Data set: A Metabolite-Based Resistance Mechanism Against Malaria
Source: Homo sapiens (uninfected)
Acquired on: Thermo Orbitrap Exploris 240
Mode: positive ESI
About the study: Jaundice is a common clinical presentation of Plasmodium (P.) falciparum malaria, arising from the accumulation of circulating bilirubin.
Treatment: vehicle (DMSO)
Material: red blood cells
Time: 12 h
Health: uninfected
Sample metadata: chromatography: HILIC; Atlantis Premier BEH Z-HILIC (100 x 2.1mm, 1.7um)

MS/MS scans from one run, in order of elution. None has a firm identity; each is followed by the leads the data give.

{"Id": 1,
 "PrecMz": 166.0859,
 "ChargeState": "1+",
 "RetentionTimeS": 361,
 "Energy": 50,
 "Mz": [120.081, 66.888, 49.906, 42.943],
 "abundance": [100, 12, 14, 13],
 "ann": ["C8H10N+", "", "", ""]}
Assignment: Ion C9H12NO2+, likely [M+H]+ of C9H11NO2; structure open. Estimated probability 0.90.
Structure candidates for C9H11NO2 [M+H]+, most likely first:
Phenylalanine, NC(Cc1ccccc1)C(=O)O, p=0.14
other, p=0.86

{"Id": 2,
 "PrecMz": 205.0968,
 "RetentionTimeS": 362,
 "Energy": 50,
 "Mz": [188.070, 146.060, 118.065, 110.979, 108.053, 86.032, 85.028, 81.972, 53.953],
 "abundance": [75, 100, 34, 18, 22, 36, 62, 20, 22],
 "ann": ["C11H10NO2+", "C9H8NO+", "C8H8N+ (piece *c1c[nH]c2ccccc12)", "", "", "", "C4H5O2+", "", ""]}
Assignment: Likely Tryptophan, NC(Cc1c[nH]c2ccccc12)C(=O)O (C11H12N2O2, [M+H]+). Estimated probability 0.85.
Structure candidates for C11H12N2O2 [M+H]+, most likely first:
Tryptophan, NC(Cc1c[nH]c2ccccc12)C(=O)O, p=0.85
other, p=0.15

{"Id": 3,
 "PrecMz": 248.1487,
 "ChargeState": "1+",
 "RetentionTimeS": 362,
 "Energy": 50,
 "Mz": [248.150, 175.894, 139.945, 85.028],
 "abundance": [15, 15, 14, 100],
 "ann": ["precursor", "", "", "C4H5O2+"]}
Assignment: Best ion formula, uncertain: C11H22NO5+. Estimated probability 0.85.

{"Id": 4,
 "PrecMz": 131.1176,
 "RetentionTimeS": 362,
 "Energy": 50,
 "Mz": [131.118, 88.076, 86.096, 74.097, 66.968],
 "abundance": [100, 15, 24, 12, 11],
 "ann": ["precursor", "C4H10NO+", "C5H12N+", "C4H12N+", ""]}
Assignment: Ion C6H15N2O+, likely [M+H]+ of C6H14N2O; structure open. Estimated probability 0.89.
Structure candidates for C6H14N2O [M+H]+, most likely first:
2-(ethylamino)butanamide, CCNC(CC)C(N)=O, p=0.05
isoleucinamide, CCC(C)C(N)C(N)=O, p=0.03
N-(diethylaminomethyl)formamide, CCN(CC)CNC=O, p=0.03
other, p=0.89

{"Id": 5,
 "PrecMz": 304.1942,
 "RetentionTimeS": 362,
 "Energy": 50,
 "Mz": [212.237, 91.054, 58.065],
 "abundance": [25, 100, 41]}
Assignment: Best ion formula, uncertain: C14H27N2O5+. The selected precursor is its M+1 isotope peak. Estimated probability 0.77. The spectrum may be mixed.

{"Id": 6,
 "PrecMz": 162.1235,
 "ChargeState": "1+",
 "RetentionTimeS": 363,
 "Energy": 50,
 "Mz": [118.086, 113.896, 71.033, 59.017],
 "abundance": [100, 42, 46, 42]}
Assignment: Best ion formula, uncertain: C6H16N3O2+. Much of the strong signal is not assigned to this ion.

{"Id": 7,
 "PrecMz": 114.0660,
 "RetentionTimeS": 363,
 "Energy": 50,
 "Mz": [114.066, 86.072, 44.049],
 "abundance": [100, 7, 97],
 "ann": ["precursor", "C3H8N3+", "C2H6N+"]}
Assignment: Likely Creatinine, CN1CC(=O)NC1=N (C4H7N3O, [M+H]+). Estimated probability 0.85.
Structure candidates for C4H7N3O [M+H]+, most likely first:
Creatinine, CN1CC(=O)NC1=N, p=0.85
other, p=0.15

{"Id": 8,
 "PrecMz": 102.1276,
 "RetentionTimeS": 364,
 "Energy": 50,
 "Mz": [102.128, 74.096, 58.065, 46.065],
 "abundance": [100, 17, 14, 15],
 "ann": ["precursor", "C4H12N+", "C3H8N+", "C2H8N+"]}
Assignment: [M+H]+ of C6H15N; a weak lead is Triethylamine, CCN(CC)CC or something close to it. Class: Organonitrogen compounds. Estimated probability 0.51.
Structure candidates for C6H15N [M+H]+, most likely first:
Triethylamine, CCN(CC)CC, p=0.48
other, p=0.52

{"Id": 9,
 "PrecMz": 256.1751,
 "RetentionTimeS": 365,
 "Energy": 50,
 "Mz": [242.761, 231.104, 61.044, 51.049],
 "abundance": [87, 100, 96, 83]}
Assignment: Best ion formula, uncertain: C10H26NO6+. Another ion of the same compound would help confirm this. Much of the strong signal is not assigned to this ion.

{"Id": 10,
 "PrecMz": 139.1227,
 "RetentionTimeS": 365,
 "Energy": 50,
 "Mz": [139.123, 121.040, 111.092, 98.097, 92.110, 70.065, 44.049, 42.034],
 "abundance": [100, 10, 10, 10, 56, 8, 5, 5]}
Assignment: The ion is C8H15N2+.

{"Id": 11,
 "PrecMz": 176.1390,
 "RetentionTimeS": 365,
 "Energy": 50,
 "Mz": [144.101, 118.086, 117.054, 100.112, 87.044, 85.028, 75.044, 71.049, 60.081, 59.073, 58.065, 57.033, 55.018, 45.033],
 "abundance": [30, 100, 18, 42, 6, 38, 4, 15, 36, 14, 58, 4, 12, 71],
 "ann": ["", "C5H12NO2+", "", "C6H14N+", "C4H7O2+", "C4H5O2+", "C3H7O2+", "C4H7O+", "C3H10N+", "", "C3H8N+", "C3H5O+", "C3H3O+", "C2H5O+"]}
Assignment: Best ion formula, uncertain: C7H18N3O2+. A better scan would help confirm this. Estimated probability 0.81. The spectrum may be mixed.

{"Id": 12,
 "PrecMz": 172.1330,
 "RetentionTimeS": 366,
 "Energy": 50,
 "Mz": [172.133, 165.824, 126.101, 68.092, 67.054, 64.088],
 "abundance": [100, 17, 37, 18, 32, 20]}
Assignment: Best ion formula, uncertain: C9H18NO2+.

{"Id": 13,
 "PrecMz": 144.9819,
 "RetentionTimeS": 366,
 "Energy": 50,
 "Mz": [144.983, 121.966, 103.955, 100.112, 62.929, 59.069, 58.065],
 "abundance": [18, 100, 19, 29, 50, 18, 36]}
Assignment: Reads as inorganic or metal-containing ion. A better scan would help confirm this. Estimated probability 0.78. The spectrum may be mixed.

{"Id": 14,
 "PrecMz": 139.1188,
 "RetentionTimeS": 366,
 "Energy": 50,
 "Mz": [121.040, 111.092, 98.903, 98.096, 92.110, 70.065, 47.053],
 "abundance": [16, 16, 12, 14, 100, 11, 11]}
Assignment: Unknown. The spectrum may be mixed.

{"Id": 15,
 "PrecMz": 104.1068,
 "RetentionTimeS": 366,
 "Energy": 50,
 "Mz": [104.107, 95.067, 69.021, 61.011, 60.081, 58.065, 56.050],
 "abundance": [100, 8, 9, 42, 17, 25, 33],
 "ann": ["precursor", "", "", "", "C3H10N+", "C3H8N+", "C3H6N+"]}
Assignment: The ion is C5H14NO+. Class: Organonitrogen compounds. Estimated probability 0.98.

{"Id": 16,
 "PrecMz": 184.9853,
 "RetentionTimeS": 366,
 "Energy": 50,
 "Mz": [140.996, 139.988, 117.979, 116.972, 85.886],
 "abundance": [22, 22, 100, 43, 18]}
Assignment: Reads as inorganic or metal-containing ion. Estimated probability 0.65.

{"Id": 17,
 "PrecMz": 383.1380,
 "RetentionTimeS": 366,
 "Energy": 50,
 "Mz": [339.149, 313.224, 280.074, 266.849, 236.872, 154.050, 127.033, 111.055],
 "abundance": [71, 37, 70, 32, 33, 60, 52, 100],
 "ann": ["", "", "C12H14N3O3S+", "", "", "C7H8NO3+", "C5H7N2S+", "C5H7N2O+"]}
Assignment: Ion C16H23N4O5S+, likely [M+H]+ of C16H22N4O5S; structure open. Class: Lactams. Estimated probability 0.71.

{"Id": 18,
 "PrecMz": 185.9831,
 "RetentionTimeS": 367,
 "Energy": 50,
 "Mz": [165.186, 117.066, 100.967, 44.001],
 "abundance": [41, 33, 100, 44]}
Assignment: Reads as inorganic or metal-containing ion. A better scan would help confirm this. Estimated probability 0.78. The spectrum may be mixed.

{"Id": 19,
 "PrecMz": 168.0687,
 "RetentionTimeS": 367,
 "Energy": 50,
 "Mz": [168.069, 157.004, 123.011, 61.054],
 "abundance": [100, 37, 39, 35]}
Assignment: The ion is C5H14NO3S+. A better scan would help confirm this.
